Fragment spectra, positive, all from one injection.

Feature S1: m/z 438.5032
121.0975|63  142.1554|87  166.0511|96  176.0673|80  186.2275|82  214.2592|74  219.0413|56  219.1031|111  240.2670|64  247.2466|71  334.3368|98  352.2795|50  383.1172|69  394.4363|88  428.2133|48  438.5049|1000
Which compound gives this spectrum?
Ion formula probably C30H64N+. It comes off at 10.9 min.

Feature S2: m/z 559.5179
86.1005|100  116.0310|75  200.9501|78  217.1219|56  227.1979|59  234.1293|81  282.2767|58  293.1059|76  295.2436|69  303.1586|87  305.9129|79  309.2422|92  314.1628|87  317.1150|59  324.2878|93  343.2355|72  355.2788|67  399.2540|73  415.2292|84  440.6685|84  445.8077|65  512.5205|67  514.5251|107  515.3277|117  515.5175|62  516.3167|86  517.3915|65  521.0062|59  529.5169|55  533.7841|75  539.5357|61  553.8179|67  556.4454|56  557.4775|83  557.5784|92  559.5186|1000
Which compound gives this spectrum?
Ion formula probably C34H68N2NaO2+. This ion alone may not settle the call. It comes off at 11.0 min.

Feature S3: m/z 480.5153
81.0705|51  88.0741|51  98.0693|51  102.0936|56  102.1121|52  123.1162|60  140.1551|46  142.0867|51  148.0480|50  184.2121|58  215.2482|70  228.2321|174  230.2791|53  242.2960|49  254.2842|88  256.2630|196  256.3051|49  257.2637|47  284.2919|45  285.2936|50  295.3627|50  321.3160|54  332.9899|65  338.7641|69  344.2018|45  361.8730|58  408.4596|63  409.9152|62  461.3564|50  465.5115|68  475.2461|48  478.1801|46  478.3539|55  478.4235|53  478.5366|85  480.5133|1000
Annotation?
Ion formula probably C32H66NO+. It comes off at 11.2 min.

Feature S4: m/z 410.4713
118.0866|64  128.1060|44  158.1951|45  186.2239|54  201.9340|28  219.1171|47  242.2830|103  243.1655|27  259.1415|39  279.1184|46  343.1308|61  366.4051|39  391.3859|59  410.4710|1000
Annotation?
Ion formula probably C28H60N+. It comes off at 11.3 min.

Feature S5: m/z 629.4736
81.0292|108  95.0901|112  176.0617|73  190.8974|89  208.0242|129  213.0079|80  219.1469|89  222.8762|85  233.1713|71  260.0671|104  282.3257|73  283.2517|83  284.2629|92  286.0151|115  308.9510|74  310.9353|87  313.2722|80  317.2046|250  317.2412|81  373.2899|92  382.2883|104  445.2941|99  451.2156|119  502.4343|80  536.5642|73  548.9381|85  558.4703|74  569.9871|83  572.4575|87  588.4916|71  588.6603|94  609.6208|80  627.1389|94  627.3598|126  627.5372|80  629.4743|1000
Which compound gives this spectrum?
Ion formula probably C37H66NaO6+. This scan alone may not settle the call. It comes off at 11.3 min.

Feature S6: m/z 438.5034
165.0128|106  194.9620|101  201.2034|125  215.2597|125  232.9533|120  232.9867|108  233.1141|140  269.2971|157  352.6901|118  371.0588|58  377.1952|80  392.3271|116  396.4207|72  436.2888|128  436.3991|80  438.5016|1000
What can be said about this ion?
Ion formula probably C30H64N+. This scan alone may not settle the call. Some main peaks are unassigned, so the spectrum may be mixed. It comes off at 11.4 min.

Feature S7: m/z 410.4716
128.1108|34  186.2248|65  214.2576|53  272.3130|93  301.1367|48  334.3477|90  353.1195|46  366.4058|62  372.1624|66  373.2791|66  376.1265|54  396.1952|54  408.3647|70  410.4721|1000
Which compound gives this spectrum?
Ion formula probably C28H60N+. This scan alone may not settle the call. It comes off at 11.4 min.

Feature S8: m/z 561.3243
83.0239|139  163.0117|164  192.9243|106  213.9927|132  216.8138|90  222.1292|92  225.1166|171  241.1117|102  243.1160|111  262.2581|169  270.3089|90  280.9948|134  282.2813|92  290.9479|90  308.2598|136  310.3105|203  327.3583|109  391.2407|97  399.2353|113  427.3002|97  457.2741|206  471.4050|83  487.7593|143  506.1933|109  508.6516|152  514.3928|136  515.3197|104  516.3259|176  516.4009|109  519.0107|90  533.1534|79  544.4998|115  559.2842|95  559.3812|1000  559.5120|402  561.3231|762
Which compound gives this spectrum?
Neutral losses: CH2O2 to 515.3197. By mass alone: 83.0239 C3H3N2O+. It comes off at 11.5 min.

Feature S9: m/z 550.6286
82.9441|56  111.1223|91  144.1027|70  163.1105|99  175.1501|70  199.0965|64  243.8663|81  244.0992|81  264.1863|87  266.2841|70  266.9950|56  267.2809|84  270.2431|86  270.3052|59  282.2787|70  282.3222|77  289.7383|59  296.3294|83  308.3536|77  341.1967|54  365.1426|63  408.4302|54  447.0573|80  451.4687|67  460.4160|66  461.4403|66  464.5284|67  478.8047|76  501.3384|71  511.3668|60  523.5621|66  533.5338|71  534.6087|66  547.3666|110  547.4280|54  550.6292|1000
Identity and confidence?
Ion formula probably C38H80N+. It comes off at 11.7 min.

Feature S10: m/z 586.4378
103.0360|66  117.0908|74 [C6H13O2+]  178.0773|65  232.9923|52  252.2631|44  262.1164|43  269.0650|64  278.1827|46  282.1621|69  282.3091|102  297.7171|44  299.2041|82  300.2055|43 [C18H26N3O+]  300.3089|52  306.1170|46  307.1206|59 [C22H15N2+]  311.2930|44 [C20H39O2+]  315.1911|49  324.2029|93  362.1840|101 [C22H24N3O2+]  362.2278|57  363.1813|55  411.6749|46  418.2506|239 [C26H32N3O2+]  474.3111|1000 [C30H40N3O2+]  475.3137|360  475.3704|85 [C32H47N2O+]  476.3201|70  519.2550|49  526.3818|55 [C35H48N3O+ (C3H8O lost)]  530.3724|479 [C34H48N3O2+ (C4H8 lost)]  530.4807|62  531.3787|162  551.3860|47  583.3577|58  586.4336|161 [precursor]
What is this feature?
Ion formula probably C38H56N3O2+. This scan alone may not settle the call. Confidence 0.88. It comes off at 11.7 min.

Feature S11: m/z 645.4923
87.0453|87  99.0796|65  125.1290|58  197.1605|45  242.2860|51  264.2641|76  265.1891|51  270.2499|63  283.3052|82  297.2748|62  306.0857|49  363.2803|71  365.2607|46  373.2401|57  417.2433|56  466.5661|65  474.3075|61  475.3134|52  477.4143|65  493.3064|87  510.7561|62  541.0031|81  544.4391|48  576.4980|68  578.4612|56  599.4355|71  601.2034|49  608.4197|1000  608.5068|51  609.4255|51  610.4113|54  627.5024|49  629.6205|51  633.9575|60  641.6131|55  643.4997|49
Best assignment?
Ion formula probably C35H70N2O6P+. This scan alone may not settle the call. Some main peaks are unassigned, so the spectrum may be mixed. It comes off at 11.7 min.

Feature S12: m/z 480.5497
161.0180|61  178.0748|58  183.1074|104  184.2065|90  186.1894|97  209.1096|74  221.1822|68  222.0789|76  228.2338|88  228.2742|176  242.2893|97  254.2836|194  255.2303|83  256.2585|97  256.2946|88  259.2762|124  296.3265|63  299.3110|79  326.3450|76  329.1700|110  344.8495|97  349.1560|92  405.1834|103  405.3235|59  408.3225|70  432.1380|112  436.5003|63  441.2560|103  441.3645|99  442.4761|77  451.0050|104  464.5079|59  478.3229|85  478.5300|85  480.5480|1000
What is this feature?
Ion formula probably C33H70N+. It comes off at 11.8 min.

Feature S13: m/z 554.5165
93.0679|62  95.0865|43 [C7H11+]  106.0892|41  107.0887|49  123.1163|45 [C9H15+]  192.1057|45  195.1261|47  214.0572|41  231.0371|40  252.0082|45  252.2679|493 [C17H34N+]  253.2718|116  258.1800|58  261.1654|60  264.2696|1000 [C18H34N+]  265.2737|177  266.2787|45  268.3102|45  269.3057|43  270.2475|50  272.2582|45 [C16H34NO2+]  282.2790|104 [C18H36NO+]  296.3032|44  327.3375|42  342.1902|46  400.9181|49  438.6967|43  492.5576|45  494.5581|42  497.2052|49  518.4952|42 [C34H64NO2+ (2 H2O lost)]  519.5510|45  534.5506|51  551.6317|135  552.5038|47  552.5459|70
Which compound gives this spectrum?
Likely the lipid Cer 34:1;O3 (C34H67NO4, [M+H]+). Confidence 0.75. It comes off at 11.8 min.

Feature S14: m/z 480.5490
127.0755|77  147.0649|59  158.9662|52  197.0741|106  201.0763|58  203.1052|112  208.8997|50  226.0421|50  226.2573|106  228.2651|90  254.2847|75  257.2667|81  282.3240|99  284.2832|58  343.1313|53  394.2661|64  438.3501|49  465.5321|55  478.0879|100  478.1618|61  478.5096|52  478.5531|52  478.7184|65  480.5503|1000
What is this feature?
Ion formula probably C33H70N+. This scan alone may not settle the call. It comes off at 12.3 min.

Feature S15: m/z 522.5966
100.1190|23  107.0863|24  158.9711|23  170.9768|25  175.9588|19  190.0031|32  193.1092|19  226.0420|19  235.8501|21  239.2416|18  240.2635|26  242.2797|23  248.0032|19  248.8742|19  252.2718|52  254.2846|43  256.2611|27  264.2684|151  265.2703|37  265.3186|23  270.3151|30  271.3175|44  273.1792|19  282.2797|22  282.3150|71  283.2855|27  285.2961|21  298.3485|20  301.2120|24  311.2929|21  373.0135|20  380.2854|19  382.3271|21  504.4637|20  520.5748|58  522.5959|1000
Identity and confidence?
Ion formula probably C36H76N+. It comes off at 12.5 min.

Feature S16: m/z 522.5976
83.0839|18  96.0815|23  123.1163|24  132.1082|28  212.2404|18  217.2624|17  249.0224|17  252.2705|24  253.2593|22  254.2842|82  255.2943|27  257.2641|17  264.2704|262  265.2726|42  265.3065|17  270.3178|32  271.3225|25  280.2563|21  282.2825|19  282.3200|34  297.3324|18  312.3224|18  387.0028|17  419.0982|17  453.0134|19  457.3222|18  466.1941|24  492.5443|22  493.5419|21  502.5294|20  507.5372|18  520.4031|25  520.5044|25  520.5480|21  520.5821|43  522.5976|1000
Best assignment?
Ion formula probably C36H76N+. It comes off at 12.7 min.

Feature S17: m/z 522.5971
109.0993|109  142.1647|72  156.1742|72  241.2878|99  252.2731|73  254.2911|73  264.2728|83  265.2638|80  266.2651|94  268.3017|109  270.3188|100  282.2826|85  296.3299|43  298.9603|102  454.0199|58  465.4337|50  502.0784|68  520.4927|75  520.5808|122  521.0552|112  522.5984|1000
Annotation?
Ion formula probably C36H76N+. It comes off at 12.9 min.

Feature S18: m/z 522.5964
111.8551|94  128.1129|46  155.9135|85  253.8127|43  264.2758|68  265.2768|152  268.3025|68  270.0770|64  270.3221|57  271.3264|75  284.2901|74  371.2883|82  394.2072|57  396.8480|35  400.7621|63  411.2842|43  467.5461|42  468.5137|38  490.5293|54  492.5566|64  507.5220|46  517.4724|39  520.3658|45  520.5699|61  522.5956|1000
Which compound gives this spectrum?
Ion formula probably C36H76N+. It comes off at 12.9 min.

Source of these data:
Species named by the depositors: Homo sapiens
Acquired on: maXis
Preparation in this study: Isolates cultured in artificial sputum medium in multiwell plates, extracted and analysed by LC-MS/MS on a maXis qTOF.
Material: culture
Medium: artificial sputum medium
Title: CF Strains ASM Media
Repository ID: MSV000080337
